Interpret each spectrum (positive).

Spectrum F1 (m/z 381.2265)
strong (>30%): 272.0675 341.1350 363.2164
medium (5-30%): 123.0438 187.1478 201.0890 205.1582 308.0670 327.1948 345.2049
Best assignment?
Likely metal adduct ion. tR 236 s.

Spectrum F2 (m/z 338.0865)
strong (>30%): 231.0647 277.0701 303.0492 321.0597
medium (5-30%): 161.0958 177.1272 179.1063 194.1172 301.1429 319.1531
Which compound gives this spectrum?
[M+NH4]+ of C15H12O8; a weak lead is alternarian acid, COc1cc(O)c(C(=O)O)c(-c2c(C)cc(C(=O)O)oc2=O)c1 or something close to it. tR 236 s.
Annotated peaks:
- 161.0958 = C11H13O+ (C4H3NO7 lost)
- 231.0647 = C13H11O4+ (C2H5NO4 lost)
- 277.0701 = C14H13O6+ (CH3NO2 lost)
- 303.0492 = C15H11O7+ (H2O + NH3 lost)
- 321.0597 = C15H13O8+ (NH3 lost)
Candidates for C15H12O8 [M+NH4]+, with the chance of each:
- 0.20 alternarian acid, COc1cc(O)c(C(=O)O)c(-c2c(C)cc(C(=O)O)oc2=O)c1
- 0.06 COc1cc(O)cc(-c2c(C)cc(C(=O)O)oc2=O)c1C(=O)O
- 0.04 COc1cc(O)c(C(=O)O)c(-c2c(C)cc(=O)oc2C(=O)O)c1
- 0.70 other

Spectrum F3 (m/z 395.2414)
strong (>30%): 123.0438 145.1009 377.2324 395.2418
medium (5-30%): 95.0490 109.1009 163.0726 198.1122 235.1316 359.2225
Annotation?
Ion C22H35O6+, likely [M+H]+ of C22H34O6; structure open. tR 239 s.
Annotated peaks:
- 95.0490 = C6H7O+
- 109.1009 = C8H13+
- 123.0438 = C7H7O2+
- 145.1009 = C11H13+
- 235.1316 = C14H19O3+ (C8H16O3 lost)
- 377.2324 = C22H33O5+ (H2O lost)
- 395.2418 = C22H35O6+ (precursor)
Candidates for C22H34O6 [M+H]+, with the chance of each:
- 0.17 Guignardone W, COC1CC(O)C2=C(CC3C(C(C)=CCC(O)C(C)(C)O)CCC3(C)O2)C1=O
- 0.83 other

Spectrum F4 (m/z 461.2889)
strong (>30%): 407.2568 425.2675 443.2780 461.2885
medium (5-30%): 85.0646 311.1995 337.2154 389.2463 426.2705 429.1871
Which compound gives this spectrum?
Ion C27H41O6+, likely [M+H]+ of C27H40O6; structure open. tR 239 s.
Annotated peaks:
- 85.0646 = C5H9O+
- 311.1995 = C21H27O2+ (C6H14O4 lost)
- 389.2463 = C27H33O2+ (H8O4 lost)
- 407.2568 = C27H35O3+ (3 H2O lost)
- 425.2675 = C27H37O4+ (2 H2O lost)
- 443.2780 = C27H39O5+ (H2O lost)
- 461.2885 = C27H41O6+ (precursor)

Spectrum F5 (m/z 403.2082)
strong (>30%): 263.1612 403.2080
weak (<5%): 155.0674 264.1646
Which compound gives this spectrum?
Ion C21H32NaO6+, likely [M+Na]+ of C21H32O6; structure open. tR 242 s.
Annotated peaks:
- 263.1612 = C14H24NaO3+ (C7H8O3 lost)
- 403.2080 = C21H32NaO6+ (precursor)
Candidates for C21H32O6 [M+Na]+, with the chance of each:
- 0.14 Tricycloalterfurene C, CC(=CC1CC2(C)OC3=C(CC2O1)C(=O)CCC3O)CCC(O)C(C)(C)O
- 0.13 Tricycloalterfurene D, CC(=CC1CC2(C)OC3=C(CC2O1)C(=O)C(O)CC3)CCC(O)C(C)(C)O
- 0.06 CC1CC(=O)C2=C(O1)OC1(C)CCC3(O)C(C)(C)C(O)CC(O)C3(C)C1C2
- 0.67 other

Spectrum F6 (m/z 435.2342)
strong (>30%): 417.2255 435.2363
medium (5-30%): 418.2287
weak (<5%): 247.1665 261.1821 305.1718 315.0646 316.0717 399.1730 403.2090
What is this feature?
Ion formula probably C22H36NaO7+. tR 247 s.

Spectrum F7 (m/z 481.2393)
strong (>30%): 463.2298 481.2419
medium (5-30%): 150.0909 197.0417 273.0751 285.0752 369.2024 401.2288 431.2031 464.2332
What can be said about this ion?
Ion C23H38NaO9+, likely [M+Na]+ of C23H38O9; structure open. tR 248 s.
Annotated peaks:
- 197.0417 = C7H10NaO5+
- 401.2288 = C22H34NaO5+ (CH4O4 lost)
- 463.2298 = C23H36NaO8+ (H2O lost)
- 481.2419 = C23H38NaO9+ (precursor)

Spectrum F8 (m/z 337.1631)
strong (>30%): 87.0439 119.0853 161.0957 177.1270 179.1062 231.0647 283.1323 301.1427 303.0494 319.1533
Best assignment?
Ion C18H25O6+, likely [M+H]+ of C18H24O6; structure open. tR 249 s.
Annotated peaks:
- 87.0439 = C4H7O2+
- 119.0853 = C9H11+
- 161.0957 = C11H13O+ (C7H12O5 lost)
- 177.1270 = C12H17O+ (C6H8O5 lost)
- 179.1062 = C11H15O2+ (C7H10O4 lost)
- 283.1323 = C18H19O3+ (3 H2O lost)
- 301.1427 = C18H21O4+ (2 H2O lost)
- 319.1533 = C18H23O5+ (H2O lost)

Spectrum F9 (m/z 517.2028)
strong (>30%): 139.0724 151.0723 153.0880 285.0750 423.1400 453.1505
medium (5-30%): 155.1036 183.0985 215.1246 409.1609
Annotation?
Ion formula probably C25H34NaO10+. tR 250 s.
Annotated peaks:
- 139.0724 = C6H12NaO2+
- 151.0723 = C7H12NaO2+
- 153.0880 = C7H14NaO2+
- 155.1036 = C7H16NaO2+
- 183.0985 = C8H16NaO3+
- 215.1246 = C9H20NaO4+
- 285.0750 = C16H13O5+
- 409.1609 = C22H26NaO6+ (C3H8O4 lost)

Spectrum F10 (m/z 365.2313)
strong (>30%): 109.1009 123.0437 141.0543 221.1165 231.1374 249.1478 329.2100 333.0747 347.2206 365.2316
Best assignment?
Ion C21H33O5+, likely [M+H]+ of C21H32O5; structure open. tR 255 s.
Annotated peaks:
- 109.1009 = C8H13+
- 123.0437 = C7H7O2+
- 141.0543 = C7H9O3+
- 221.1165 = C13H17O3+ (C8H16O2 lost)
- 231.1374 = C15H19O2+ (C6H14O3 lost)
- 249.1478 = C15H21O3+ (C6H12O2 lost)
- 329.2100 = C21H29O3+ (2 H2O lost)
- 347.2206 = C21H31O4+ (H2O lost)
- 365.2316 = C21H33O5+ (precursor)

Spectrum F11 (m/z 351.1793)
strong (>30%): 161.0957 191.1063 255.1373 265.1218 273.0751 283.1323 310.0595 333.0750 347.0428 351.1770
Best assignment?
Ion formula probably C19H27O6+. tR 256 s.
Annotated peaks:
- 161.0957 = C11H13O+ (C8H14O5 lost)
- 191.1063 = C12H15O2+ (C7H12O4 lost)
- 255.1373 = C17H19O2+ (C2H8O4 lost)
- 265.1218 = C18H17O2+ (CH10O4 lost)
- 283.1323 = C18H19O3+ (CH8O3 lost)
- 351.1770 = C19H27O6+ (precursor)

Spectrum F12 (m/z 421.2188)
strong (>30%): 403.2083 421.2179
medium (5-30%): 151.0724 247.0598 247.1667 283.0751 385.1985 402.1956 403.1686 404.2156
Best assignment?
Ion C21H34NaO7+, likely [M+Na]+ of C21H34O7; structure open. This scan alone may not settle the call. tR 257 s.
Annotated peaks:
- 151.0724 = C7H12NaO2+
- 247.1667 = C14H24NaO2+ (C7H10O5 lost)
- 403.2083 = C21H32NaO6+ (H2O lost)
- 404.2156 = C21H33NaO6+•
- 421.2179 = C21H34NaO7+ (precursor)

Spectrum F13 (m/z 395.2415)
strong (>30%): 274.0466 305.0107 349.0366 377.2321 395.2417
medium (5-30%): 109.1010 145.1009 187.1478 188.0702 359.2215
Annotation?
Ion C22H35O6+, likely [M+H]+ of C22H34O6; structure open. tR 262 s.
Annotated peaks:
- 109.1010 = C8H13+
- 145.1009 = C11H13+
- 187.1478 = C14H19+
- 359.2215 = C22H31O4+ (2 H2O lost)
- 377.2321 = C22H33O5+ (H2O lost)
- 395.2417 = C22H35O6+ (precursor)

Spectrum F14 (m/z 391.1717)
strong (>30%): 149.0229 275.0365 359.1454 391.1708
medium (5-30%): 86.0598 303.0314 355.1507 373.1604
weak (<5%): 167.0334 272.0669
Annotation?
Precursor loses H2O to 373.1604, CH4O to 359.1454, 2 H2O to 355.1507. Low-mass fragments fit 86.0598 C4H8NO+. tR 266 s.

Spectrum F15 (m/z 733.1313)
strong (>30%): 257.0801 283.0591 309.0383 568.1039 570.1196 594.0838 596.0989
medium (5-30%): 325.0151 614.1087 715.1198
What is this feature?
Precursor loses H2O to 715.1198. Formula candidates: C24H34N2O22P+, score 0.15. tR 266 s.

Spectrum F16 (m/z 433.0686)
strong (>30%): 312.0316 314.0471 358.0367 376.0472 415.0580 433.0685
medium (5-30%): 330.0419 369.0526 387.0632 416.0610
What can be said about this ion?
Probably not a sample metabolite as such: iron adduct ion, FeC18H21N2O7+. tR 268 s.

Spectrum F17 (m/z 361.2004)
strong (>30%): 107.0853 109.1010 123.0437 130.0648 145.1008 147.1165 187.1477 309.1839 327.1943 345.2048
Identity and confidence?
The ion is C21H29O5+. tR 269 s.
Annotated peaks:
- 107.0853 = C8H11+
- 109.1010 = C8H13+
- 123.0437 = C7H7O2+
- 145.1008 = C11H13+
- 147.1165 = C11H15+
- 187.1477 = C14H19+ (C7H10O5 lost)

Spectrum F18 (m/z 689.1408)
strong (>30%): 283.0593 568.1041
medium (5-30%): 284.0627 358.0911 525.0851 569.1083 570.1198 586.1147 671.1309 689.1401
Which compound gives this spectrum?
Ion formula probably C34H29N2O12S+. tR 275 s.
Annotated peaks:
- 358.0911 = C18H16NO7+
- 525.0851 = C26H21O10S+ (C8H8N2O2 lost)
- 568.1041 = C31H22NO8S+ (C3H7NO4 lost)
- 570.1198 = C31H24NO8S+ (C3H5NO4 lost)
- 586.1147 = C31H24NO9S+ (C3H5NO3 lost)
- 671.1309 = C34H27N2O11S+ (H2O lost)
- 689.1401 = C34H29N2O12S+ (precursor)

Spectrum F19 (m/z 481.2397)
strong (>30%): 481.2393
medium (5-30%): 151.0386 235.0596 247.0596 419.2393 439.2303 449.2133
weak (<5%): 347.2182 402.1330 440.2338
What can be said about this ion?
Ion C23H38NaO9+, likely [M+Na]+ of C23H38O9; structure open. tR 278 s.
Annotated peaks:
- 151.0386 = C8H7O3+
- 235.0596 = C12H11O5+
- 247.0596 = C13H11O5+
- 347.2182 = C19H32NaO4+ (C4H6O5 lost)
- 419.2393 = C22H36NaO6+ (CH2O3 lost)
- 439.2303 = C21H36NaO8+ (C2H2O lost)
- 449.2133 = C22H34NaO8+ (CH4O lost)
- 481.2393 = C23H38NaO9+ (precursor)

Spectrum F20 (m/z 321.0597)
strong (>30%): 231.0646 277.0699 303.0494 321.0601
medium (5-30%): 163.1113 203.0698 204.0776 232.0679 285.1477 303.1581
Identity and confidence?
[M+H]+ of C15H12O8; a weak lead is alternarian acid, COc1cc(O)c(C(=O)O)c(-c2c(C)cc(C(=O)O)oc2=O)c1 or something close to it. tR 286 s.
Annotated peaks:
- 203.0698 = C12H11O3+ (C3H2O5 lost)
- 231.0646 = C13H11O4+ (C2H2O4 lost)
- 277.0699 = C14H13O6+ (CO2 lost)
- 303.0494 = C15H11O7+ (H2O lost)
- 321.0601 = C15H13O8+ (precursor)
Candidates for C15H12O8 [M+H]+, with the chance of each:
- 0.10 alternarian acid, COc1cc(O)c(C(=O)O)c(-c2c(C)cc(C(=O)O)oc2=O)c1
- 0.05 Alternatain B, COc1cc(O)c(C(=O)O)c(-c2cc(=O)oc(C(=O)O)c2C)c1
- 0.85 other

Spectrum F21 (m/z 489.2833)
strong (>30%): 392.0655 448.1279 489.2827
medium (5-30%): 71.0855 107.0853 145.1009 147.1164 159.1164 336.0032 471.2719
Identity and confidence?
Ion formula probably C28H41O7+. tR 288 s.
Annotated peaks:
- 71.0855 = C5H11+
- 107.0853 = C8H11+
- 145.1009 = C11H13+
- 147.1164 = C11H15+
- 159.1164 = C12H15+
- 471.2719 = C28H39O6+ (H2O lost)
- 489.2827 = C28H41O7+ (precursor)

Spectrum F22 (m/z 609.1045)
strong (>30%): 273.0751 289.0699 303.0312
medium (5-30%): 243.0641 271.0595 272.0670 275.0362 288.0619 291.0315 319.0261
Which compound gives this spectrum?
Ion C30H25O12S+, likely [M+H]+ of C30H24O12S; structure open. tR 290 s.
Annotated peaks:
- 243.0641 = C14H11O4+
- 271.0595 = C15H11O5+
- 272.0670 = C15H12O5+•
- 273.0751 = C15H13O5+
- 275.0362 = C14H11O4S+
- 289.0699 = C15H13O6+
- 291.0315 = C14H11O5S+
- 303.0312 = C15H11O5S+
- 319.0261 = C15H11O6S+

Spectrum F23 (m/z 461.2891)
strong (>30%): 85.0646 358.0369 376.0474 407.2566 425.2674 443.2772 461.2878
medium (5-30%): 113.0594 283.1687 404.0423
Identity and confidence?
Ion C27H41O6+, likely [M+H]+ of C27H40O6; structure open. tR 290 s.
Annotated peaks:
- 85.0646 = C5H9O+
- 113.0594 = C6H9O2+
- 283.1687 = C19H23O2+ (C8H18O4 lost)
- 407.2566 = C27H35O3+ (3 H2O lost)
- 425.2674 = C27H37O4+ (2 H2O lost)
- 443.2772 = C27H39O5+ (H2O lost)
- 461.2878 = C27H41O6+ (precursor)

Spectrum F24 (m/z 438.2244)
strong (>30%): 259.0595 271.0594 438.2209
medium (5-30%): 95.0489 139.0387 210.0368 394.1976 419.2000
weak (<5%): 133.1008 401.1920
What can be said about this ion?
Low-mass fragments fit 139.0387 C7H7O3+, 133.1008 C10H13+, 95.0489 C6H7O+. tR 292 s.

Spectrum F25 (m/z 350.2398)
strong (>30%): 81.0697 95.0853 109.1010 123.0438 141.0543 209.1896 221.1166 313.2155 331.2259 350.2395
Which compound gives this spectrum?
The ion is C21H33O4+. The selected precursor is its M+1 isotope peak. tR 294 s.

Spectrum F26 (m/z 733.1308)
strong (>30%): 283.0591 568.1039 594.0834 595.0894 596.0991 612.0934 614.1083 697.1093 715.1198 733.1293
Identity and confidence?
Precursor loses H2O to 715.1198, 2 H2O to 697.1093. tR 296 s.

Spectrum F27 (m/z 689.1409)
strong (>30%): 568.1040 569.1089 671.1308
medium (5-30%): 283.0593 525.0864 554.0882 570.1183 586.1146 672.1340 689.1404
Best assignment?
Ion formula probably C34H29N2O12S+. tR 297 s.
Annotated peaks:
- 525.0864 = C29H19NO7S+•
- 554.0882 = C30H20NO8S+ (C4H9NO4 lost)
- 568.1040 = C31H22NO8S+ (C3H7NO4 lost)
- 586.1146 = C31H24NO9S+ (C3H5NO3 lost)
- 671.1308 = C34H27N2O11S+ (H2O lost)
- 689.1404 = C34H29N2O12S+ (precursor)

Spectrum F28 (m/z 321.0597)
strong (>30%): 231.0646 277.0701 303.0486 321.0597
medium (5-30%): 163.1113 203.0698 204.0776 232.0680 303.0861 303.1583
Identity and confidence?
[M+H]+ of C15H12O8; a weak lead is alternarian acid, COc1cc(O)c(C(=O)O)c(-c2c(C)cc(C(=O)O)oc2=O)c1 or something close to it. tR 297 s.
Annotated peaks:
- 203.0698 = C12H11O3+ (C3H2O5 lost)
- 231.0646 = C13H11O4+ (C2H2O4 lost)
- 277.0701 = C14H13O6+ (CO2 lost)
- 303.0486 = C15H11O7+ (H2O lost)
- 321.0597 = C15H13O8+ (precursor)
Candidates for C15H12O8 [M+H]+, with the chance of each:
- 0.10 alternarian acid, COc1cc(O)c(C(=O)O)c(-c2c(C)cc(C(=O)O)oc2=O)c1
- 0.05 Alternatain B, COc1cc(O)c(C(=O)O)c(-c2cc(=O)oc(C(=O)O)c2C)c1
- 0.85 other

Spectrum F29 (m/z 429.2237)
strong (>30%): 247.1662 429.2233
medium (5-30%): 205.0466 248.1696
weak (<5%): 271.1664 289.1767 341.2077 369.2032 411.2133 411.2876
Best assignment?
Ion C23H34NaO6+, likely [M+Na]+ of C23H34O6; structure open. tR 297 s.
Annotated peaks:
- 205.0466 = C9H10NaO4+
- 247.1662 = C14H24NaO2+ (C9H10O4 lost)
- 271.1664 = C16H24NaO2+ (C7H10O4 lost)
- 411.2133 = C23H32NaO5+ (H2O lost)
- 429.2233 = C23H34NaO6+ (precursor)

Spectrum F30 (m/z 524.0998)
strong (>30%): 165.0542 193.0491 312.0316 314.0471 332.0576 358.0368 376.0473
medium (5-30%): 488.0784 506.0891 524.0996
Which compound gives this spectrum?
Precursor loses H2O to 506.0891, 2 H2O to 488.0784. Formula candidates: C20H23NNaO14+, score 0.62; C26H22NO9S+, score 0.38. If right, neutral C20H23NO14, [M+Na]+. If C20H23NNaO14+: assigned ions: 506.0891 C20H21NNaO13+, 376.0473 C11H15NNaO12+, 358.0368 C11H13NNaO11+, 332.0576 C10H15NNaO10+, 314.0471 C10H13NNaO9+, 312.0316 C10H11NNaO9+, 193.0491 C10H9O4+, 165.0542 C9H9O3+. tR 298 s.

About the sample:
Source: Alternaria
MS platform: Q Exactive
Material: fungal culture extract
Extract: ethyl acetate
Method: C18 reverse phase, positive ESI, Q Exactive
Time: 3 weeks
Study: Chemical and Genetic Fungal Diversity
